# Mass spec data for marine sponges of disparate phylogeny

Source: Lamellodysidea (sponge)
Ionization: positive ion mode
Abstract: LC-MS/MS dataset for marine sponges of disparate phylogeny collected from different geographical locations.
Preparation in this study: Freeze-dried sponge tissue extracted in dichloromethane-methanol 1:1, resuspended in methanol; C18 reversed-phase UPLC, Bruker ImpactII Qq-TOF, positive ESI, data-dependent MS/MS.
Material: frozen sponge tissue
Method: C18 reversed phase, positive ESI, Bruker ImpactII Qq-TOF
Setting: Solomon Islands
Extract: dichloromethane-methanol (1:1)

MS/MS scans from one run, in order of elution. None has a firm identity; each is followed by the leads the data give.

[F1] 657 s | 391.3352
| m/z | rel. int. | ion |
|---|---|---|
| 81.0702 | 11 | C6H9+ |
| 95.0852 | 6 | C7H11+ |
| 109.1012 | 8 | C8H13+ |
| 145.1003 | 6 | C11H13+ |
| 155.0846 | 7 | C12H11+ |
| 157.1008 | 26 | C12H13+ |
| 159.1157 | 7 | C12H15+ |
| 171.1157 | 5 | C13H15+ |
| 183.1164 | 7 | C14H15+ |
| 197.1323 | 5 | C15H17+ |
| 211.1474 | 7 | C16H19+ |
| 225.1630 | 5 | C17H21+ |
| 293.2264 | 10 | C22H29+ (C7H14 lost) |
| 391.3352 | 100 | C29H43+ (precursor) |
Identity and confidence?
Ion formula probably C29H43+. Confidence 0.76.

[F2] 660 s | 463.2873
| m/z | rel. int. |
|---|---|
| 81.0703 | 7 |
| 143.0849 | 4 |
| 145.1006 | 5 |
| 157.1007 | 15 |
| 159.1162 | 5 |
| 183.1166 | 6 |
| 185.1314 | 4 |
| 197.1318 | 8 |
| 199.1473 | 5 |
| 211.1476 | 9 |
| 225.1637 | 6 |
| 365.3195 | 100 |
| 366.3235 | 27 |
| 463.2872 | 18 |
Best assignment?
By mass alone: 157.1007 C12H13+, 145.1006 C11H13+, 81.0703 C6H9+. Ranked ion formulas (unconfirmed): C27H43O4S+ 0.32. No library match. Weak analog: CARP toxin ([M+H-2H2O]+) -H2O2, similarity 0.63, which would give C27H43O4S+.

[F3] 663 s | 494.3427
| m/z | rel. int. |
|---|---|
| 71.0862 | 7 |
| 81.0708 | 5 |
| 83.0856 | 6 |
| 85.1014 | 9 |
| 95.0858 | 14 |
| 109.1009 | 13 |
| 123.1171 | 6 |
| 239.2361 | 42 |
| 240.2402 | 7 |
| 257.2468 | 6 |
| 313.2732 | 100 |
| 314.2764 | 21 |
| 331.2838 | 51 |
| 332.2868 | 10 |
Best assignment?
By mass alone: 123.1171 C9H15+, 109.1009 C8H13+, 95.0858 C7H11+, 85.1014 C6H13+, 83.0856 C6H11+, 71.0862 C5H11+. No confident formula. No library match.

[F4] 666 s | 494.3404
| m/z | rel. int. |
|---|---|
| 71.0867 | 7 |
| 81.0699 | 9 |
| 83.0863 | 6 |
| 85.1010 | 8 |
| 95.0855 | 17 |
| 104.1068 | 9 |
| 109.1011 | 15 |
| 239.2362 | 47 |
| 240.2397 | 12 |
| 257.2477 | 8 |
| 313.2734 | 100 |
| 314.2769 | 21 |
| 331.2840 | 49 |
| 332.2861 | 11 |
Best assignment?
By mass alone: 109.1011 C8H13+, 104.1068 C5H14NO+, 95.0855 C7H11+, 85.1010 C6H13+, 83.0863 C6H11+, 81.0699 C6H9+. Ranked ion formulas (unconfirmed): C28H49NO4P+ 0.26. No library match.

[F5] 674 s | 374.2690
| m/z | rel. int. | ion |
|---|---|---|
| 69.0705 | 31 | C5H9+ |
| 81.0704 | 38 | C6H9+ |
| 83.0857 | 23 | C6H11+ |
| 109.1013 | 28 | C8H13+ |
| 125.1325 | 35 | C9H17+ |
| 155.0843 | 26 |  |
| 157.1008 | 100 | C12H13+ |
| 159.1165 | 28 | C12H15+ |
| 251.1784 | 48 |  |
| 252.1858 | 26 | C19H24+• |
| 253.1940 | 36 | C19H25+ |
| 293.2261 | 22 | C22H29+ (CH7NO3 lost) |
| 355.2846 | 27 |  |
| 374.2683 | 39 | C23H36NO3+ (precursor) |
Which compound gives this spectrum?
Composition C23H36NO3+; not identified further. This scan alone may not settle the call. Confidence 0.94.

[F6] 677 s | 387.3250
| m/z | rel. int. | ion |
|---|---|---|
| 81.0701 | 37 | C6H9+ |
| 95.0856 | 22 | C7H11+ |
| 109.1012 | 44 | C8H13+ |
| 123.1168 | 15 | C9H15+ |
| 137.1321 | 11 | C10H17+ |
| 145.1002 | 11 | C11H13+ |
| 155.0854 | 12 | C12H11+ |
| 157.1009 | 39 | C12H13+ |
| 159.1170 | 12 | C12H15+ |
| 183.1160 | 14 | C14H15+ |
| 197.1323 | 12 | C15H17+ |
| 225.1633 | 11 |  |
| 293.2263 | 14 |  |
| 387.3254 | 100 | C26H43O2+ (precursor) |
Best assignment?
Composition C26H43O2+; not identified further. This scan alone may not settle the call. Confidence 0.91.

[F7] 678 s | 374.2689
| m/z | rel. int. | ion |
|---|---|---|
| 69.0708 | 42 | C5H9+ |
| 81.0704 | 36 | C6H9+ |
| 83.0861 | 29 | C6H11+ |
| 107.0856 | 28 | C8H11+ |
| 109.1013 | 26 | C8H13+ |
| 125.1313 | 37 |  |
| 157.1007 | 100 | C12H13+ |
| 159.1156 | 27 |  |
| 183.1167 | 43 | C14H15+ |
| 251.1791 | 52 |  |
| 252.1859 | 37 | C19H24+• |
| 253.1953 | 42 | C19H25+ |
| 374.2687 | 42 | C23H36NO3+ (precursor) |
What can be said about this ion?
Ion formula probably C23H36NO3+. This scan alone may not settle the call. Confidence 0.83.

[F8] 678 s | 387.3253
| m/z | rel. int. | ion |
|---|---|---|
| 81.0705 | 20 | C6H9+ |
| 93.0707 | 7 | C7H9+ |
| 95.0858 | 22 | C7H11+ |
| 105.0705 | 7 | C8H9+ |
| 109.1011 | 32 | C8H13+ |
| 123.1169 | 10 | C9H15+ |
| 157.1008 | 25 | C12H13+ |
| 159.1162 | 8 | C12H15+ |
| 183.1165 | 8 | C14H15+ |
| 197.1322 | 8 | C15H17+ |
| 211.1476 | 7 | C16H19+ |
| 225.1634 | 6 |  |
| 293.2258 | 8 |  |
| 387.3257 | 100 | C26H43O2+ (precursor) |
Annotation?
Composition C26H43O2+; not identified further. This scan alone may not settle the call. Confidence 0.94.

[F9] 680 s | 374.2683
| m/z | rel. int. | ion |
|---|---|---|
| 69.0708 | 62 | C5H9+ |
| 81.0701 | 49 | C6H9+ |
| 83.0866 | 49 |  |
| 125.1319 | 65 | C9H17+ |
| 157.1004 | 100 | C12H13+ |
| 159.1161 | 39 | C12H15+ |
| 183.1156 | 37 |  |
| 226.1425 | 39 | C12H20NO3+ |
| 251.1785 | 65 |  |
| 253.1943 | 66 | C19H25+ |
| 293.2258 | 36 | C22H29+ (CH7NO3 lost) |
| 372.2663 | 40 |  |
| 374.2693 | 95 |  |
Best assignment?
Ion formula probably C23H36NO3+. This scan alone may not settle the call. Confidence 0.74.

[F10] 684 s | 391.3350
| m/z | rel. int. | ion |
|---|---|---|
| 81.0703 | 13 | C6H9+ |
| 95.0857 | 6 | C7H11+ |
| 109.1012 | 6 | C8H13+ |
| 123.1168 | 4 | C9H15+ |
| 155.0849 | 5 | C12H11+ |
| 157.1007 | 17 | C12H13+ |
| 171.1165 | 4 | C13H15+ |
| 183.1164 | 8 | C14H15+ |
| 197.1321 | 7 | C15H17+ |
| 211.1471 | 6 | C16H19+ |
| 225.1633 | 6 | C17H21+ |
| 253.1942 | 4 | C19H25+ |
| 293.2260 | 10 | C22H29+ (C7H14 lost) |
| 391.3352 | 100 | C29H43+ (precursor) |
What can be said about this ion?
Ion formula probably C29H43+. Confidence 0.76.

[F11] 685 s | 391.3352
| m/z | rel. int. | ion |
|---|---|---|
| 81.0703 | 17 | C6H9+ |
| 95.0859 | 7 | C7H11+ |
| 109.1013 | 7 | C8H13+ |
| 123.1167 | 5 | C9H15+ |
| 145.1010 | 5 | C11H13+ |
| 155.0850 | 6 | C12H11+ |
| 157.1007 | 23 | C12H13+ |
| 171.1163 | 5 | C13H15+ |
| 183.1163 | 9 | C14H15+ |
| 197.1321 | 8 | C15H17+ |
| 211.1474 | 8 | C16H19+ |
| 225.1634 | 7 | C17H21+ |
| 293.2258 | 11 | C22H29+ (C7H14 lost) |
| 391.3353 | 100 | C29H43+ (precursor) |
Best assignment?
Ion formula probably C29H43+. Confidence 0.76.

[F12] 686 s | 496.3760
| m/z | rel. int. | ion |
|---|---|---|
| 85.1014 | 8 | C6H13+ |
| 86.0968 | 12 | C5H12N+ |
| 95.0858 | 13 | C7H11+ |
| 104.1070 | 79 | C5H14NO+ |
| 109.1011 | 9 | C8H13+ |
| 124.9996 | 20 | C2H6O4P+ |
| 184.0727 | 37 | C5H15NO4P+ |
| 239.2364 | 39 | C16H31O+ |
| 240.2392 | 12 |  |
| 313.2731 | 67 | C19H37O3+ |
| 314.2765 | 25 |  |
| 331.2836 | 43 |  |
| 332.2875 | 13 |  |
| 496.3753 | 100 | C25H55NO6P+ (precursor) |
Best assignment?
Tentatively the lipid LPC O-17:0 (C25H54NO6P, [M+H]+). Confidence 0.50.

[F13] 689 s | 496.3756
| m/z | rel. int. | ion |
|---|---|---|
| 86.0968 | 17 | C5H12N+ |
| 104.1070 | 86 | C5H14NO+ |
| 105.1102 | 5 |  |
| 124.9995 | 23 | C2H6O4P+ |
| 166.0624 | 7 | C5H13NO3P+ |
| 184.0727 | 42 | C5H15NO4P+ |
| 239.2365 | 4 | C16H31O+ |
| 313.2727 | 6 | C19H37O3+ |
| 496.3754 | 100 | C25H55NO6P+ (precursor) |
What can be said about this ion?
Probably LPC O-17:0, C25H54NO6P, as [M+H]+. Confidence 0.78.

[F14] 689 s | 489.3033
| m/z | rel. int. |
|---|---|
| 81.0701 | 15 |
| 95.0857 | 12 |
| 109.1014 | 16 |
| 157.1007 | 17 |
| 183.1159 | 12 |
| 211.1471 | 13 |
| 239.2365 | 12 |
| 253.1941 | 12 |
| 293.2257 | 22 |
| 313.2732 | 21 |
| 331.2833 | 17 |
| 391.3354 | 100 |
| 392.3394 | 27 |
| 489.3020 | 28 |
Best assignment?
Mass differences fit C6H8O6 to 313.2732. By mass alone: 157.1007 C12H13+, 109.1014 C8H13+, 95.0857 C7H11+, 81.0701 C6H9+. Ranked ion formulas (unconfirmed): C29H45O4S+ 0.37. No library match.

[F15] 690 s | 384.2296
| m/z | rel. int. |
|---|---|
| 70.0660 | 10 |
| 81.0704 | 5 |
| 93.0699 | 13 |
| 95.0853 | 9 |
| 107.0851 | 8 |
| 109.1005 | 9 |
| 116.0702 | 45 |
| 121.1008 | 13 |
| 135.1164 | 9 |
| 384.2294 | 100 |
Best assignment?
By mass alone: 135.1164 C10H15+, 121.1008 C9H13+, 116.0702 C5H10NO2+, 109.1005 C8H13+, 107.0851 C8H11+, 95.0853 C7H11+, 93.0699 C7H9+, 81.0704 C6H9+. Ranked ion formulas (unconfirmed): C20H35NO4P+ 0.25. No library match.
